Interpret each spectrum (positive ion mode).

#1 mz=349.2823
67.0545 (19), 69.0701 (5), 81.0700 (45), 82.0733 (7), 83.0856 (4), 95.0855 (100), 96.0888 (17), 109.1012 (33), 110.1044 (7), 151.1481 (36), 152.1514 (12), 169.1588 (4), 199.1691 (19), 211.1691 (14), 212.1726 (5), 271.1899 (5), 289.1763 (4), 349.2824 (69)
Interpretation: Ion C19H38N2NaO2+, likely [M+Na]+ of C19H38N2O2; structure open. Another ion of the same compound would help confirm this. Estimated probability 0.90. Elutes at 360 s.
Peak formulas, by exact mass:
m/z 349.2824 C19H38N2NaO2+ precursor
m/z 211.1691 C13H23O2+
m/z 199.1691 C12H23O2+
m/z 169.1588 C11H21O+
m/z 151.1481 C11H19+
m/z 109.1012 C8H13+
m/z 95.0855 C7H11+
m/z 81.0700 C6H9+
m/z 69.0701 C5H9+
m/z 67.0545 C5H7+

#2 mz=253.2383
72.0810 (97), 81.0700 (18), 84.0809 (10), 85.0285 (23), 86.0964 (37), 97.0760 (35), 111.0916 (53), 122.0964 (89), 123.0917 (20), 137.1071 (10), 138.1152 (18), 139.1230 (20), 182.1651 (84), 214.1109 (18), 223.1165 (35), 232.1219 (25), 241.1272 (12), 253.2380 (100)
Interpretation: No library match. Candidate ion formulas, none certain: C14H29N4+ 0.18. By mass alone: 139.1230 C8H15N2+, 137.1071 C8H13N2+, 123.0917 C7H11N2+, 122.0964 C8H12N+, 111.0916 C6H11N2+, 97.0760 C5H9N2+, 86.0964 C5H12N+, 84.0809 C5H10N+, 72.0810 C4H10N+. Commonly read as 86.0964 (leucine or isoleucine immonium), though other structures fit. Elutes at 214 s.

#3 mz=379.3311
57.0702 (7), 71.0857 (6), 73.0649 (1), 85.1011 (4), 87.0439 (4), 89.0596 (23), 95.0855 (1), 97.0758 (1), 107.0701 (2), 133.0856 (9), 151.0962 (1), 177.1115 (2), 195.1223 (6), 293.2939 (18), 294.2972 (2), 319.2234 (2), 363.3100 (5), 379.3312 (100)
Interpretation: Best ion formula, uncertain: C23H43N2O2+. Estimated probability 0.68. Elutes at 417 s.
Peak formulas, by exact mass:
m/z 379.3312 C23H43N2O2+ precursor
m/z 293.2939 C19H37N2+ (C4H6O2 lost)
m/z 97.0758 C5H9N2+
m/z 87.0439 C4H7O2+
m/z 85.1011 C6H13+
m/z 73.0649 C4H9O+
m/z 71.0857 C5H11+
m/z 57.0702 C4H9+

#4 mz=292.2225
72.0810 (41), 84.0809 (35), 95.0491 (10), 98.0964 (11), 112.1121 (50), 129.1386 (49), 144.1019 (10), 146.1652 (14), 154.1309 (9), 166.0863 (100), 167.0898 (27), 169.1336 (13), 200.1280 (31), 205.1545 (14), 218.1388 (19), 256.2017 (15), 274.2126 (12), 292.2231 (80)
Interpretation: Best ion formula, uncertain: C13H30N3O4+. Estimated probability 0.69. Elutes at 287 s.
Peak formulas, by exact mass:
m/z 292.2231 C13H30N3O4+ precursor
m/z 274.2126 C13H28N3O3+ (H2O lost)
m/z 256.2017 C13H26N3O2+ (2 H2O lost)
m/z 218.1388 C10H20NO4+ (C3H10N2 lost)
m/z 205.1545 C9H21N2O3+ (C4H9NO lost)
m/z 200.1280 C10H18NO3+ (C3H12N2O lost)
m/z 146.1652 C7H20N3+
m/z 144.1019 C7H14NO2+
m/z 129.1386 C7H17N2+
m/z 112.1121 C7H14N+
m/z 98.0964 C6H12N+
m/z 95.0491 C6H7O+
m/z 84.0809 C5H10N+
m/z 72.0810 C4H10N+

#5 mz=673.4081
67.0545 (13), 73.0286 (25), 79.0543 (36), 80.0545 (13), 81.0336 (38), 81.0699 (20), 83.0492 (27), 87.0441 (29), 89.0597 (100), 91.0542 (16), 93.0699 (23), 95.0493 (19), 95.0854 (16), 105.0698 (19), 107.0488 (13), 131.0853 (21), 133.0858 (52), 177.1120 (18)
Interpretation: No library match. No formula scored well. By mass alone: 131.0853 C10H11+, 105.0698 C8H9+, 95.0854 C7H11+, 95.0493 C6H7O+, 93.0699 C7H9+, 91.0542 C7H7+, 89.0597 C4H9O2+, 87.0441 C4H7O2+, 83.0492 C5H7O+, 81.0699 C6H9+, 81.0336 C5H5O+, 79.0543 C6H7+, 73.0286 C3H5O2+, 67.0545 C5H7+. Commonly read as 91.0542 (benzyl or tropylium), 89.0597 (polyethylene glycol unit), though other structures fit. Elutes at 254 s.

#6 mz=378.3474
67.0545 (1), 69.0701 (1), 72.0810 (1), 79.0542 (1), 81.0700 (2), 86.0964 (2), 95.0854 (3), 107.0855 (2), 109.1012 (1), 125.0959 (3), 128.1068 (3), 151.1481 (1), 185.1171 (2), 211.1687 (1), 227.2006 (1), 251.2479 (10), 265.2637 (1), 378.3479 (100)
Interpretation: Best ion formula, uncertain: C23H44N3O+. Estimated probability 0.81. Elutes at 348 s.
Peak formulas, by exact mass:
m/z 378.3479 C23H44N3O+ precursor
m/z 265.2637 C17H33N2+
m/z 251.2479 C16H31N2+
m/z 151.1481 C11H19+
m/z 128.1068 C7H14NO+
m/z 125.0959 C8H13O+
m/z 109.1012 C8H13+
m/z 107.0855 C8H11+
m/z 95.0854 C7H11+
m/z 86.0964 C5H12N+
m/z 81.0700 C6H9+
m/z 79.0542 C6H7+
m/z 72.0810 C4H10N+
m/z 69.0701 C5H9+
m/z 67.0545 C5H7+

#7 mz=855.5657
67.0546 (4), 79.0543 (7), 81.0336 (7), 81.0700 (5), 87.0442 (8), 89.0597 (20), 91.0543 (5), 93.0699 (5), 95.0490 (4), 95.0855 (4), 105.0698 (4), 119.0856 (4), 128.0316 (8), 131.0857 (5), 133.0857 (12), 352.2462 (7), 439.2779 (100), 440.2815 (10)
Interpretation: Ion C42H80N4NaO12+, likely [2M+Na]+ of C21H40N2O6; structure open. Another ion of the same compound would help confirm this. Estimated probability 0.90. Elutes at 359 s.
Peak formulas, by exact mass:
m/z 352.2462 C18H35NNaO4+
m/z 131.0857 C10H11+
m/z 128.0316 C3H7NNaO3+
m/z 105.0698 C8H9+
m/z 93.0699 C7H9+
m/z 91.0543 C7H7+
m/z 87.0442 C4H7O2+
m/z 81.0700 C6H9+
m/z 81.0336 C5H5O+
m/z 79.0543 C6H7+
m/z 67.0546 C5H7+

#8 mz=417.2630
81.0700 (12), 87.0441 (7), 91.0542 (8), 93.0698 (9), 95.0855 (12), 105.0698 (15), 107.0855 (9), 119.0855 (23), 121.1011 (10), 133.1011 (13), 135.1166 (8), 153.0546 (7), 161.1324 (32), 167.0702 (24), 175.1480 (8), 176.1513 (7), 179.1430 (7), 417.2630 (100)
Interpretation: Ion C25H37O5+, likely [M+H]+ of C25H36O5; structure open. Estimated probability 0.72. Elutes at 337 s.
Peak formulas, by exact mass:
m/z 417.2630 C25H37O5+ precursor
m/z 179.1430 C12H19O+
m/z 175.1480 C13H19+
m/z 167.0702 C9H11O3+
m/z 161.1324 C12H17+
m/z 153.0546 C8H9O3+
m/z 135.1166 C10H15+
m/z 121.1011 C9H13+
m/z 119.0855 C9H11+
m/z 107.0855 C8H11+
m/z 105.0698 C8H9+
m/z 95.0855 C7H11+
m/z 93.0698 C7H9+
m/z 91.0542 C7H7+
m/z 87.0441 C4H7O2+
m/z 81.0700 C6H9+

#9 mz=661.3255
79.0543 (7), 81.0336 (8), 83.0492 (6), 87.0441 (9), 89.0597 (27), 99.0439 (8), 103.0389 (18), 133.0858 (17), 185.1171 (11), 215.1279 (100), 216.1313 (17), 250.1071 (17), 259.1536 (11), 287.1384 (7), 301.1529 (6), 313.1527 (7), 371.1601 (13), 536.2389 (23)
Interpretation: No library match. No formula scored well. By mass alone: 103.0389 C4H7O3+, 89.0597 C4H9O2+, 87.0441 C4H7O2+, 83.0492 C5H7O+, 81.0336 C5H5O+, 79.0543 C6H7+. Commonly read as 89.0597 (polyethylene glycol unit), though other structures fit. Elutes at 249 s.

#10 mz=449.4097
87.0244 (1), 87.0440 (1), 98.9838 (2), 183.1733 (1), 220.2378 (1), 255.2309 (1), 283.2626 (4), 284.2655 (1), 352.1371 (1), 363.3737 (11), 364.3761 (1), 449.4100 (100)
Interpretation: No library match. Candidate ion formulas, none certain: C28H53N2O2+ 0.87. The first would be C28H52N2O2 as [M+H]+. Under C28H53N2O2+: fragment formulas: 363.3737 C24H47N2+, 283.2626 C18H35O2+, 255.2309 C16H31O2+, 183.1733 C12H23O+, 87.0440 C4H7O2+. Elutes at 524 s.

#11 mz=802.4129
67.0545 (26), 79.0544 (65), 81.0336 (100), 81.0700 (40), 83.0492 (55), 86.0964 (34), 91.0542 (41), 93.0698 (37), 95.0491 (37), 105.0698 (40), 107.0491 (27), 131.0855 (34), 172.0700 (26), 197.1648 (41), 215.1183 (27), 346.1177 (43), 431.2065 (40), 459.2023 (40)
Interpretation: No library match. No formula scored well. By mass alone: 131.0855 C10H11+, 107.0491 C7H7O+, 105.0698 C8H9+, 95.0491 C6H7O+, 93.0698 C7H9+, 91.0542 C7H7+, 86.0964 C5H12N+, 83.0492 C5H7O+, 81.0700 C6H9+, 81.0336 C5H5O+, 79.0544 C6H7+, 67.0545 C5H7+. Commonly read as 91.0542 (benzyl or tropylium), 86.0964 (leucine or isoleucine immonium), though other structures fit. Elutes at 204 s.

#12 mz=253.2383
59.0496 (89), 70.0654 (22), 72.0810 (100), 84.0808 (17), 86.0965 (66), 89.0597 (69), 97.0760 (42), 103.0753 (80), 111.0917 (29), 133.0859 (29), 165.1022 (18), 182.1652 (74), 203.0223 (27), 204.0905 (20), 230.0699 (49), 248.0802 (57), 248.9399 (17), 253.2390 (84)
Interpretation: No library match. No formula scored well. By mass alone: 111.0917 C6H11N2+, 97.0760 C5H9N2+, 86.0965 C5H12N+, 84.0808 C5H10N+, 72.0810 C4H10N+, 70.0654 C4H8N+. Commonly read as 86.0965 (leucine or isoleucine immonium), 84.0808 (lysine or pipecolate immonium), 70.0654 (proline immonium), though other structures fit. Elutes at 118 s.

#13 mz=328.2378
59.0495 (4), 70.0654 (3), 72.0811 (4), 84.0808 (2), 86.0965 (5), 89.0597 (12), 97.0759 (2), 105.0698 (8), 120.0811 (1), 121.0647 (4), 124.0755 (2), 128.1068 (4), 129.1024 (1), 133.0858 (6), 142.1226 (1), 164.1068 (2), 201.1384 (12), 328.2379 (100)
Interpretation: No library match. No formula scored well. By mass alone: 142.1226 C8H16NO+, 129.1024 C6H13N2O+, 121.0647 C8H9O+, 120.0811 C8H10N+, 105.0698 C8H9+, 97.0759 C5H9N2+, 89.0597 C4H9O2+, 86.0965 C5H12N+, 84.0808 C5H10N+, 72.0811 C4H10N+, 70.0654 C4H8N+, 59.0495 C3H7O+. Commonly read as 89.0597 (polyethylene glycol unit), 86.0965 (leucine or isoleucine immonium), 84.0808 (lysine or pipecolate immonium), though other structures fit. Elutes at 202 s.

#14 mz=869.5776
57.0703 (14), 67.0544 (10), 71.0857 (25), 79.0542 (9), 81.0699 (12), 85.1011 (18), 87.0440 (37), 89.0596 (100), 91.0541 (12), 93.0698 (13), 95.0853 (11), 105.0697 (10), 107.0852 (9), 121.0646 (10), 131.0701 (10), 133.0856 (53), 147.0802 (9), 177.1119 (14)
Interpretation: Best ion formula, uncertain: C44H85O16+. Another ion of the same compound would help confirm this. Estimated probability 0.53. Elutes at 409 s.
Peak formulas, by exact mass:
m/z 177.1119 C8H17O4+
m/z 147.0802 C10H11O+
m/z 131.0701 C6H11O3+
m/z 121.0646 C8H9O+
m/z 107.0852 C8H11+
m/z 105.0697 C8H9+
m/z 95.0853 C7H11+
m/z 93.0698 C7H9+
m/z 91.0541 C7H7+
m/z 89.0596 C4H9O2+
m/z 87.0440 C4H7O2+
m/z 85.1011 C6H13+
m/z 81.0699 C6H9+
m/z 79.0542 C6H7+
m/z 71.0857 C5H11+
m/z 67.0544 C5H7+
m/z 57.0703 C4H9+

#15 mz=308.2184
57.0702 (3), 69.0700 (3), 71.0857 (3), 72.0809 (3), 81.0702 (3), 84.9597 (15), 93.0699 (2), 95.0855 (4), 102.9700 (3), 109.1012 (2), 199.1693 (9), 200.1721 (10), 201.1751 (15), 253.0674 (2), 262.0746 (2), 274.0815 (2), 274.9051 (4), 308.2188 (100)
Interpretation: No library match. No formula scored well. By mass alone: 109.1012 C8H13+, 95.0855 C7H11+, 93.0699 C7H9+, 81.0702 C6H9+, 72.0809 C4H10N+, 71.0857 C5H11+, 69.0700 C5H9+, 57.0702 C4H9+. Elutes at 351 s.

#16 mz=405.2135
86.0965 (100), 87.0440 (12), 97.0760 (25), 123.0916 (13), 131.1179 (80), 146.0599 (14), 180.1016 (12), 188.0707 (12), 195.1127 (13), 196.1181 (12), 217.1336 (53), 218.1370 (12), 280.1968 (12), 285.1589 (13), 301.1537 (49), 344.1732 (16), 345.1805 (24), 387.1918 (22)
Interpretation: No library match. Candidate ion formulas, none certain: C20H29N4O5+ 0.11. By mass alone: 131.1179 C6H15N2O+, 123.0916 C7H11N2+, 97.0760 C5H9N2+, 87.0440 C4H7O2+, 86.0965 C5H12N+. Commonly read as 86.0965 (leucine or isoleucine immonium), though other structures fit. Elutes at 217 s.

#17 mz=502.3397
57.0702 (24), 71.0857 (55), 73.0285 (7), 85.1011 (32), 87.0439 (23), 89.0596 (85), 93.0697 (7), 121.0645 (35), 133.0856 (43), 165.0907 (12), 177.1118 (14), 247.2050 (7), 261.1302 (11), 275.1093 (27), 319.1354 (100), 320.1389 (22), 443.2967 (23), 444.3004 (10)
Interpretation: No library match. No formula scored well. By mass alone: 93.0697 C7H9+, 89.0596 C4H9O2+, 87.0439 C4H7O2+, 85.1011 C6H13+, 73.0285 C3H5O2+, 71.0857 C5H11+, 57.0702 C4H9+. Commonly read as 89.0596 (polyethylene glycol unit), though other structures fit. Elutes at 397 s.

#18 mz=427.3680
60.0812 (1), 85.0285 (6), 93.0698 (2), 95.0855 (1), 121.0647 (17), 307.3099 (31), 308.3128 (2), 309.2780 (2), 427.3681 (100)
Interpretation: Best ion formula, uncertain: C28H47N2O+. Estimated probability 0.85. Elutes at 459 s.
Peak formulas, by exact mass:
m/z 427.3681 C28H47N2O+ precursor
m/z 307.3099 C20H39N2+
m/z 121.0647 C8H9O+
m/z 93.0698 C7H9+

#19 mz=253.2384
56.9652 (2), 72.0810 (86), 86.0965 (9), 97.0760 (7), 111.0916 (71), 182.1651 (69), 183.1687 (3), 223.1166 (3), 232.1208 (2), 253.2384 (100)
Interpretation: Best ion formula, uncertain: C14H29N4+. Estimated probability 0.65. Elutes at 245 s.
Peak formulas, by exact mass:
m/z 253.2384 C14H29N4+ precursor
m/z 182.1651 C10H20N3+ (C4H9N lost)
m/z 111.0916 C6H11N2+
m/z 97.0760 C5H9N2+
m/z 86.0965 C5H12N+
m/z 72.0810 C4H10N+

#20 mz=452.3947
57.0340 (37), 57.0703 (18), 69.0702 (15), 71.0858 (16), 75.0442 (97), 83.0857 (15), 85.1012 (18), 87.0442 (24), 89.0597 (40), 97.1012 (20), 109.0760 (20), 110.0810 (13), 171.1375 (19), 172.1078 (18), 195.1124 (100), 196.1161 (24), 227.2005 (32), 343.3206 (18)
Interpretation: Best ion formula, uncertain: C24H54NO6+. A better scan would help confirm this. Estimated probability 0.86. Elutes at 447 s.
Peak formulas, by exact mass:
m/z 343.3206 C21H43O3+
m/z 227.2005 C14H27O2+
m/z 171.1375 C10H19O2+
m/z 97.1012 C7H13+
m/z 87.0442 C4H7O2+
m/z 85.1012 C6H13+
m/z 83.0857 C6H11+
m/z 75.0442 C3H7O2+
m/z 71.0858 C5H11+
m/z 69.0702 C5H9+
m/z 57.0703 C4H9+
m/z 57.0340 C3H5O+

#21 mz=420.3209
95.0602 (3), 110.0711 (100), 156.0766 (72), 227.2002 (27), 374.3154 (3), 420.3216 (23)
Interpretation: A weak lead: FA 18:1 amide of histidine, C24H41N3O3, [M+H]+. Estimated probability 0.54. Elutes at 401 s.
Peak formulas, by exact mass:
m/z 420.3216 C24H42N3O3+ precursor
m/z 227.2002 C14H27O2+
m/z 156.0766 C6H10N3O2+
m/z 110.0711 C5H8N3+

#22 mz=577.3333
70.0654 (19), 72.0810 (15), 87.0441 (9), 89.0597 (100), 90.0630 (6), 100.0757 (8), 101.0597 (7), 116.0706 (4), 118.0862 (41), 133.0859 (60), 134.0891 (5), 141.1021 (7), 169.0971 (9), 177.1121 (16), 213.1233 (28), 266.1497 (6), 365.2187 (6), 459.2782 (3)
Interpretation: Ion C28H45N6O7+, likely [M+H]+ of C28H44N6O7; structure open. A better scan would help confirm this. Estimated probability 0.90. Elutes at 163 s.
Peak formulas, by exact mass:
m/z 365.2187 C18H29N4O4+
m/z 266.1497 C13H20N3O3+
m/z 213.1233 C10H17N2O3+
m/z 169.0971 C8H13N2O2+
m/z 141.1021 C7H13N2O+
m/z 118.0862 C5H12NO2+
m/z 116.0706 C5H10NO2+
m/z 101.0597 C5H9O2+
m/z 100.0757 C5H10NO+
m/z 87.0441 C4H7O2+
m/z 72.0810 C4H10N+
m/z 70.0654 C4H8N+
Structure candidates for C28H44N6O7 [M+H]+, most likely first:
CC(N)C(=O)N1CCCC1C(=O)N1CCCC1C(=O)NC(C(=O)N1CCCC1C(=O)N1CCCC1C(=O)O)C(C)C (in silico), p=15%
none of these, p=85%

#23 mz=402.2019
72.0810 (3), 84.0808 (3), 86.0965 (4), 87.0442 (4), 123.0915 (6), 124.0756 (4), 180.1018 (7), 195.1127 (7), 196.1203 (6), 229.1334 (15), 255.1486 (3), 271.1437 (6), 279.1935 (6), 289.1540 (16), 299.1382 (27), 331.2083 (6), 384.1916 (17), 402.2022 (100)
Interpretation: Ion C21H28N3O5+, likely [M+H]+ of C21H27N3O5; structure open. Estimated probability 0.82. Elutes at 230 s.
Peak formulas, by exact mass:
m/z 402.2022 C21H28N3O5+ precursor
m/z 384.1916 C21H26N3O4+ (H2O lost)
m/z 299.1382 C17H19N2O3+
m/z 289.1540 C16H21N2O3+
m/z 279.1935 C15H25N3O2+•
m/z 271.1437 C16H19N2O2+
m/z 255.1486 C16H19N2O+
m/z 229.1334 C14H17N2O+
m/z 196.1203 C10H16N2O2+•
m/z 195.1127 C10H15N2O2+
m/z 180.1018 C10H14NO2+
m/z 124.0756 C7H10NO+
m/z 123.0915 C7H11N2+
m/z 87.0442 C4H7O2+
m/z 86.0965 C5H12N+
m/z 84.0808 C5H10N+
m/z 72.0810 C4H10N+

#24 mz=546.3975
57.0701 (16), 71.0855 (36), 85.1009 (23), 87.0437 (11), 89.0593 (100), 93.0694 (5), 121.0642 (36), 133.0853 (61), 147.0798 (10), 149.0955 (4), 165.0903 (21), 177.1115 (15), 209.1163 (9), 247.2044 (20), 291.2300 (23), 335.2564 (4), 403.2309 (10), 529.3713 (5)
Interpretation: Tentatively CCCCCCCCCc1ccc(OCCOCCOCCOCCOCCOCCOCCO)cc1 or a related isomer (C29H52O8, [M+NH4]+). Estimated probability 0.52. Elutes at 405 s.
Peak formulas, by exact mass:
m/z 529.3713 C29H53O8+ (NH3 lost)
m/z 403.2309 C20H35O8+
m/z 247.2044 C17H27O+
m/z 209.1163 C12H17O3+
m/z 165.0903 C10H13O2+
m/z 149.0955 C10H13O+
m/z 147.0798 C10H11O+
m/z 121.0642 C8H9O+
m/z 93.0694 C7H9+
m/z 87.0437 C4H7O2+
m/z 85.1009 C6H13+
m/z 71.0855 C5H11+
m/z 57.0701 C4H9+
Structure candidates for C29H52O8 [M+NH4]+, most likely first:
CCCCCCCCCc1ccc(OCCOCCOCCOCCOCCOCCOCCO)cc1, p=22%
CCCCCCC(C)(C)c1ccc(OCCOCCOCCOCCOCCOCCOCCO)cc1, p=18%
none of these, p=60%

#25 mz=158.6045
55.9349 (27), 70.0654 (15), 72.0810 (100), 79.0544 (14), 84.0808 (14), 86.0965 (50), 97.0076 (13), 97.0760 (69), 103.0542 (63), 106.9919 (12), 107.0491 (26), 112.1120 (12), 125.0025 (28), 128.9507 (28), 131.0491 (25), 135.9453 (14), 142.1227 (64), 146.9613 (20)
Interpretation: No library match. No formula scored well. Elutes at 118 s.

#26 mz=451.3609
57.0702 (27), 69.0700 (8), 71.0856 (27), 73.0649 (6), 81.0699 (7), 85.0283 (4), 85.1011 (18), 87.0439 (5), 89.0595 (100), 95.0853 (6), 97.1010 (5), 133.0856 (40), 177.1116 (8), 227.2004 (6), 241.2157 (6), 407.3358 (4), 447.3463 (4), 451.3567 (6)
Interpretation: Tentatively Hexaethylene glycol monododecyl ether, CCCCCCCCCCCCOCCOCCOCCOCCOCCOCCO or a related isomer (C24H50O7, [M+H]+). Estimated probability 0.54. Elutes at 418 s.
Peak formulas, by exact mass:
m/z 241.2157 C15H29O2+
m/z 227.2004 C14H27O2+
m/z 97.1010 C7H13+
m/z 95.0853 C7H11+
m/z 87.0439 C4H7O2+
m/z 85.1011 C6H13+
m/z 85.0283 C4H5O2+
m/z 81.0699 C6H9+
m/z 73.0649 C4H9O+
m/z 71.0856 C5H11+
m/z 69.0700 C5H9+
m/z 57.0702 C4H9+
Structure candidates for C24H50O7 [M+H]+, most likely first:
Hexaethylene glycol monododecyl ether, CCCCCCCCCCCCOCCOCCOCCOCCOCCOCCO, p=54%
none of these, p=46%

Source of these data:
Sample origin: Homo sapiens
Acquired on: Q Exactive
Study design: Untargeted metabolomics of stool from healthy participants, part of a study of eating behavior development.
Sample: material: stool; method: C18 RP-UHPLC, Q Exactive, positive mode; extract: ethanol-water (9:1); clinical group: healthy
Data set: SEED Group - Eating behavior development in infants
